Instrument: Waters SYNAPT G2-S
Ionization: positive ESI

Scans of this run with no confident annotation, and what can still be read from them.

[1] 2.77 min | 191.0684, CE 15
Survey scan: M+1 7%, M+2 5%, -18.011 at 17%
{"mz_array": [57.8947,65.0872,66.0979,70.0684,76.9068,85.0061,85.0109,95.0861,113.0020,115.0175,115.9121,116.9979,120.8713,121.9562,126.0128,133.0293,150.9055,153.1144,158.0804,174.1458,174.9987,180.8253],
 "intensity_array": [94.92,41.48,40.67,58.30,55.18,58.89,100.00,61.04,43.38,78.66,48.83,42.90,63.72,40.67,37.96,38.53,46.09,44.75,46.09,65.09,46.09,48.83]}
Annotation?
Formula: undetermined. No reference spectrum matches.

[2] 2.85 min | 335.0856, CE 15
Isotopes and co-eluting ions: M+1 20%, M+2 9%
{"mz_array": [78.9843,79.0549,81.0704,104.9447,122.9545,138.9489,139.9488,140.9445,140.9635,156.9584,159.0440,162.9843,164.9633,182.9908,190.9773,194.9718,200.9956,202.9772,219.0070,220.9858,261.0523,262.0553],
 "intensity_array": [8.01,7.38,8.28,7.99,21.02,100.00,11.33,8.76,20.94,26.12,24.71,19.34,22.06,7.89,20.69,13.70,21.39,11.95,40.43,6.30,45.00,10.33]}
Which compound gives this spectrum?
Formula: undetermined. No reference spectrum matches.

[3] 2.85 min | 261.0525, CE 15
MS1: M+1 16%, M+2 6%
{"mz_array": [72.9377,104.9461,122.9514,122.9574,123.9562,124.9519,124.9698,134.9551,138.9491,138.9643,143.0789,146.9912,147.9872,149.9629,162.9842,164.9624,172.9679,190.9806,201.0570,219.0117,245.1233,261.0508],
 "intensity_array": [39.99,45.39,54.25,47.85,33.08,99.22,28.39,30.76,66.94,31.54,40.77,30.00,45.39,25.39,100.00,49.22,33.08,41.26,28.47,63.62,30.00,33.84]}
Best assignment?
Formula: undetermined. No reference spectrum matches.

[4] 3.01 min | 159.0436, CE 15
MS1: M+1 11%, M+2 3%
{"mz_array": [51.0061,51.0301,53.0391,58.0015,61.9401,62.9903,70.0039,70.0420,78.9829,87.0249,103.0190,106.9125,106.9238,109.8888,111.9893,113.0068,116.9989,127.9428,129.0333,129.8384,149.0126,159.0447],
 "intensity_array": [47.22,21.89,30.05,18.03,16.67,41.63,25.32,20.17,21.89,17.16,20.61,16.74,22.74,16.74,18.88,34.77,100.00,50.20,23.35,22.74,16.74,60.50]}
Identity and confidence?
Losses from the precursor: CH2O to 129.0333. Formula: undetermined. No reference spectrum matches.

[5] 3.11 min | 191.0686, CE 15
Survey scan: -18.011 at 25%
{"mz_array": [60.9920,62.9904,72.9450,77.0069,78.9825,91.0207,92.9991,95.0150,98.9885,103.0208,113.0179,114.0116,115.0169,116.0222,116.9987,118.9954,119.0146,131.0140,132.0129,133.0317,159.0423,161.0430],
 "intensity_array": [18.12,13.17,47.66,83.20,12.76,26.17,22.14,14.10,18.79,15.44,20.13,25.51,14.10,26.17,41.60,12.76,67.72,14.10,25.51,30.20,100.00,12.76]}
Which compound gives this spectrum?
Losses from the precursor: CH4O to 159.0423. Formula: undetermined. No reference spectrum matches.

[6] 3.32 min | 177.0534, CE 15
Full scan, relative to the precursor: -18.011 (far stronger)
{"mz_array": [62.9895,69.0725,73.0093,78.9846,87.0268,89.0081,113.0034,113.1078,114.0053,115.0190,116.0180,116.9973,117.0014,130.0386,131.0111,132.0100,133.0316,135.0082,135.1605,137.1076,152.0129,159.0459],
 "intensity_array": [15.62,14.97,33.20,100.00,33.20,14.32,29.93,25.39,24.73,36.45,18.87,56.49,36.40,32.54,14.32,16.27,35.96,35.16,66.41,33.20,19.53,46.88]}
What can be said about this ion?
Losses from the precursor: C2H6O to 131.0111. Formula: undetermined. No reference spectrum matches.

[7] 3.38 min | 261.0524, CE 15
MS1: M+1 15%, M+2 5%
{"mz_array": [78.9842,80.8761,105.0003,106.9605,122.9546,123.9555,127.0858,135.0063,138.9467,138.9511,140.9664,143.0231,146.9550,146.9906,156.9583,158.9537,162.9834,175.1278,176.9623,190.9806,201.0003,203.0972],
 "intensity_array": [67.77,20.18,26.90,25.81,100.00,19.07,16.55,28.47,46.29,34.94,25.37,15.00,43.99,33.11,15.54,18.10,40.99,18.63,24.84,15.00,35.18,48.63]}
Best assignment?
Formula: undetermined. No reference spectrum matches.

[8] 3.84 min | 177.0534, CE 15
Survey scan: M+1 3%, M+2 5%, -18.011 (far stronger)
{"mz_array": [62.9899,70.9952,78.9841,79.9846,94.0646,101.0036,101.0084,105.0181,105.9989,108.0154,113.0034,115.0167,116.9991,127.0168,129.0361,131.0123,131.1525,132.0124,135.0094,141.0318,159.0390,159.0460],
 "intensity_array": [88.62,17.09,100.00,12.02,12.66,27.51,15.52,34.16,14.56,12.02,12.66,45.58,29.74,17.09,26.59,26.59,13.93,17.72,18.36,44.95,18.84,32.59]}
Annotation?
Losses from the precursor: 2 H2O to 141.0318, C2H6O to 131.0123. Formula: undetermined. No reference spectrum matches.

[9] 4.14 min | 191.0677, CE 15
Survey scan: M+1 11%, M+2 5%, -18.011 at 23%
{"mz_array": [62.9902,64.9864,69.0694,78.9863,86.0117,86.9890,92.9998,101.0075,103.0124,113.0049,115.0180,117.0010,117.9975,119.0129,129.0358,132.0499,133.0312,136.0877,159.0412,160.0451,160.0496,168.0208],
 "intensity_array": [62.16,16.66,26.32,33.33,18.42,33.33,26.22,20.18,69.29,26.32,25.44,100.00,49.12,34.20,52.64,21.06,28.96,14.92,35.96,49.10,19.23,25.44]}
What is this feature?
Losses from the precursor: CH4O to 159.0412. Formula: undetermined. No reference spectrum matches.

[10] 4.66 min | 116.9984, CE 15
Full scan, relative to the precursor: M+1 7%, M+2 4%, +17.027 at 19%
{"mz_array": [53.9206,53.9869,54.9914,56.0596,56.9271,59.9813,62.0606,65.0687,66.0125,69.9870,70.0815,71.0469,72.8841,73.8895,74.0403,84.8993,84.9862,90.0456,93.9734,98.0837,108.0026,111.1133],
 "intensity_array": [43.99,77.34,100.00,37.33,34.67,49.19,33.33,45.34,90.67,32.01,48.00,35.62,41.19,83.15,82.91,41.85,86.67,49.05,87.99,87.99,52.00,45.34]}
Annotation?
Formula: undetermined. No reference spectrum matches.

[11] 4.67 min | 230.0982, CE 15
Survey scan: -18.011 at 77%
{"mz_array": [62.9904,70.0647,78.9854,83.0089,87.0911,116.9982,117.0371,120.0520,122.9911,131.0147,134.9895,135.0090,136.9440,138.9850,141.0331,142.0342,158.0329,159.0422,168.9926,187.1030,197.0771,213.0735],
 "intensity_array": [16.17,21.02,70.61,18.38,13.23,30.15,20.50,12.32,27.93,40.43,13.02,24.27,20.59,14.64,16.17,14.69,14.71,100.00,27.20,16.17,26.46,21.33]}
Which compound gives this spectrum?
Formula: undetermined. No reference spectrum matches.

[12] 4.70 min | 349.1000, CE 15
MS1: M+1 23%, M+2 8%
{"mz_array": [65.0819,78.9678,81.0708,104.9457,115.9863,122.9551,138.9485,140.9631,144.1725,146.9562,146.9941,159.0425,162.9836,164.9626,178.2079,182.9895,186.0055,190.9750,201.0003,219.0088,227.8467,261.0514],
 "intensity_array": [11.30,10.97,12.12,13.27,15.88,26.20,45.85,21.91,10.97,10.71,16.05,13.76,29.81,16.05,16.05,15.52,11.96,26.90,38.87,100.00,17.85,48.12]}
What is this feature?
Formula: undetermined. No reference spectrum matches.

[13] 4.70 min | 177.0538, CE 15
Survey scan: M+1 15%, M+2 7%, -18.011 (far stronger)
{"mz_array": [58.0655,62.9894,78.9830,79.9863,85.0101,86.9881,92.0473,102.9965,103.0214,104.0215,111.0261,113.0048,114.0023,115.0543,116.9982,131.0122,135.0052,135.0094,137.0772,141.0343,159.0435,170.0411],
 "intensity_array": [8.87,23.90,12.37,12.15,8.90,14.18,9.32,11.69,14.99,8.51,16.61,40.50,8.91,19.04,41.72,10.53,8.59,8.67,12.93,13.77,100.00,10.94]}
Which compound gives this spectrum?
Ion formula probably C10H9O3+.

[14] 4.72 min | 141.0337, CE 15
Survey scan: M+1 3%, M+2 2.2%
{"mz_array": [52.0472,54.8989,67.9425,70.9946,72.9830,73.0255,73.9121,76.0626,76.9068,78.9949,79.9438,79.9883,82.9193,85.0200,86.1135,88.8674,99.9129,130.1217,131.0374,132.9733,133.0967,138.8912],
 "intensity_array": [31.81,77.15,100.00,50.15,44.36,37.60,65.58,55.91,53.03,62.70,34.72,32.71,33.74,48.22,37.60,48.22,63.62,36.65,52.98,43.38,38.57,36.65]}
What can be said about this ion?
Formula: undetermined. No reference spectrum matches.

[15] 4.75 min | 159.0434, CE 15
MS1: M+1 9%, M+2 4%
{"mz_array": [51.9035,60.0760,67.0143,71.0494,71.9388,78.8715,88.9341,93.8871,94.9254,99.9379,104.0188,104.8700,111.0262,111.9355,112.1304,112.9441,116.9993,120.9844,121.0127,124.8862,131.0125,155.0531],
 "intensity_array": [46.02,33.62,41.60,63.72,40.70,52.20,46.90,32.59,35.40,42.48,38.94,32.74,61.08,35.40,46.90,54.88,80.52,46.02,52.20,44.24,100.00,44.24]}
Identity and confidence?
Losses from the precursor: C2H4 to 131.0125. Formula: undetermined. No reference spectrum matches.

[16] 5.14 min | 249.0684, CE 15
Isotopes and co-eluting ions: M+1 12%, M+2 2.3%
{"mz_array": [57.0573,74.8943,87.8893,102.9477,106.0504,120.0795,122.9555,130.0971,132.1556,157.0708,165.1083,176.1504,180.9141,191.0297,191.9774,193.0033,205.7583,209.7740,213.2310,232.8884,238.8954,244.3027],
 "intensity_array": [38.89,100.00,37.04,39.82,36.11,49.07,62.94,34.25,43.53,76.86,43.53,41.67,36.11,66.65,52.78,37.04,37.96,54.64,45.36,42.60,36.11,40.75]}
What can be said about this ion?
Formula: undetermined. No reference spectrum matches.

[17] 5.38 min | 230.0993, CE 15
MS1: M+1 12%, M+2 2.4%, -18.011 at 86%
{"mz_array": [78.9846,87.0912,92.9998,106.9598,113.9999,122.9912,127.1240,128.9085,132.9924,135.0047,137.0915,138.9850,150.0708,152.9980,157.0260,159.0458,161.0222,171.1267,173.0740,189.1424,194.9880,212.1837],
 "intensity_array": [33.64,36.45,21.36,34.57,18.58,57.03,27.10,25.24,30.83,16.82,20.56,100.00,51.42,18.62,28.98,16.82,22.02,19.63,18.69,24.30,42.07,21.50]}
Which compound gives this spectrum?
Formula: undetermined. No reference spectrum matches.

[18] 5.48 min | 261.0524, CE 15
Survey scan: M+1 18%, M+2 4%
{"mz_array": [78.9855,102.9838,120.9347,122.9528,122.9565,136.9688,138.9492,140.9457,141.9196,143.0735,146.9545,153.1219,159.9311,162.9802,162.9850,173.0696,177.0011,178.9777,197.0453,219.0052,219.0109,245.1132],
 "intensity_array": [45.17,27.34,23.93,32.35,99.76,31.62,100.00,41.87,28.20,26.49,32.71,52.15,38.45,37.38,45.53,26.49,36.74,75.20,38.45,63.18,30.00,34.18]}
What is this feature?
Losses from the precursor: C3H6 to 219.0052. Formula: undetermined. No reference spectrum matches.

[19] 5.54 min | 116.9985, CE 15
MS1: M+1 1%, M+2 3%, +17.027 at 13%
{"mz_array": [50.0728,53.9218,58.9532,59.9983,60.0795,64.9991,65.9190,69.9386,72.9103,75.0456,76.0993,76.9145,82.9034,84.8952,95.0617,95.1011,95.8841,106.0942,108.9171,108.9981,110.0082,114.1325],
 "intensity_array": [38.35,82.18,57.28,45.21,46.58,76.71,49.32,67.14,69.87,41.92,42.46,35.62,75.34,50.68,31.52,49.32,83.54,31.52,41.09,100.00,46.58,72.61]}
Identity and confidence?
Formula: undetermined. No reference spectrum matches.

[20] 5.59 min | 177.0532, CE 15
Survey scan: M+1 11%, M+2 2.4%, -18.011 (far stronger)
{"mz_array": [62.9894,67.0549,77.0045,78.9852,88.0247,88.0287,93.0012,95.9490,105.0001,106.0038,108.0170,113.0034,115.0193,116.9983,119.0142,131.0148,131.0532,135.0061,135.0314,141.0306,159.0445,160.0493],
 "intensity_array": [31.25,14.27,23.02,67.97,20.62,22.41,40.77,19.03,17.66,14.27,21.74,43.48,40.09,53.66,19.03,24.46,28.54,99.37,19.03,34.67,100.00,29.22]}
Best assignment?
Losses from the precursor: 2 H2O to 141.0306, C3H6 to 135.0061. Formula: undetermined. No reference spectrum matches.

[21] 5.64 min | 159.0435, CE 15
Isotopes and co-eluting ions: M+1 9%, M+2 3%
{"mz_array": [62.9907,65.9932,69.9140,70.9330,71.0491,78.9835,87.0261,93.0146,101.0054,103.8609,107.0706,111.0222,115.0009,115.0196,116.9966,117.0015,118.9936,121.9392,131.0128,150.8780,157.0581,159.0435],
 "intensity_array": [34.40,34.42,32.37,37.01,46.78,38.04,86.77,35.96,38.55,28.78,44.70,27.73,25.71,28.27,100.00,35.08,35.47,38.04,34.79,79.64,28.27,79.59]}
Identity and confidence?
Losses from the precursor: C2H4 to 131.0128, C3H6 to 116.9966. Formula: undetermined. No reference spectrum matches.

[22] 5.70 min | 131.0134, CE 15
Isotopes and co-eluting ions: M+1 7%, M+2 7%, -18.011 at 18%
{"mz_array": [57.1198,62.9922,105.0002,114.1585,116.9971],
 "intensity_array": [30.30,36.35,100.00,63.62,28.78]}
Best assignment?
Ion formula probably C3H8NaO2S+. Much of the strong signal is not assigned to this ion.
